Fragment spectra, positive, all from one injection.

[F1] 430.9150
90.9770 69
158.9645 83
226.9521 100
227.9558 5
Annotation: Likely inorganic or metal-containing ion. Confidence 0.80. RT = 1.1 min

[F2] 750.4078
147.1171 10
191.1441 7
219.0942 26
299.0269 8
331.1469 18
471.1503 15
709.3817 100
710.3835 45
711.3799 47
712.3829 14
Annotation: Fragments with one fitting formula: 147.1171 C11H15+. RT = 25.7 min

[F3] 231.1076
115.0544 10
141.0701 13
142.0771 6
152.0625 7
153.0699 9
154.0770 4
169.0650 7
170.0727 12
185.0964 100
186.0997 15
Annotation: No confident match or formula. RT = 12.4 min

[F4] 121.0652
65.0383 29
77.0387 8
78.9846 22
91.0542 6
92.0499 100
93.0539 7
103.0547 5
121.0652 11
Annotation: Tentative composition C8H9O+. Much of the strong signal is not assigned to this ion. RT = 6.9 min

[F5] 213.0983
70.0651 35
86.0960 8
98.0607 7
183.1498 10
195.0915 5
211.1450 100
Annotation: Fragments with one fitting formula: 98.0607 C5H8NO+, 86.0960 C5H12N+, 70.0651 C4H8N+. Often a marker: 70.0651 (proline immonium); isomers are possible. RT = 8.1 min

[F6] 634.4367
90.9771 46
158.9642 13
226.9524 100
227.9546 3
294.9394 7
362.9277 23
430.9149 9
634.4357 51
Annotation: Tentative composition C29H64NO13+. The call may need more than this one scan. RT = 23.2 min

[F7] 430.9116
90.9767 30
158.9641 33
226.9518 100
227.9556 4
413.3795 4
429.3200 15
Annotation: Likely inorganic or metal-containing ion. Confidence 0.80. RT = 20.8 min

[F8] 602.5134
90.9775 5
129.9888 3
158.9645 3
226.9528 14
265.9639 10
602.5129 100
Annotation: Likely inorganic or metal-containing ion. Confidence 0.80. RT = 22.6 min

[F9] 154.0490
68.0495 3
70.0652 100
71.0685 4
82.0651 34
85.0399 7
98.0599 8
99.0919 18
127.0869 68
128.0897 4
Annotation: Tentative composition C5H9NNaO3+. Confidence 0.53. RT = 2.9 min.
Annotated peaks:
  70.0652 C4H8N+ (CHNaO3 lost)

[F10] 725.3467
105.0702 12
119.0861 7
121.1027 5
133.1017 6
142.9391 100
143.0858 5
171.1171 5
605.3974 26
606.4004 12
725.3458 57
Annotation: Fragments with one fitting formula: 171.1171 C13H15+, 133.1017 C10H13+, 119.0861 C9H11+, 105.0702 C8H9+. RT = 19.2 min

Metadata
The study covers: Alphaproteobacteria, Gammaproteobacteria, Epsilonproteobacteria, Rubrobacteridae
Mass spectrometer: maXis
Method: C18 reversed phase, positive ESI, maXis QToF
Material: bacterial cells
Extract: acetone extract of biomass
Dataset: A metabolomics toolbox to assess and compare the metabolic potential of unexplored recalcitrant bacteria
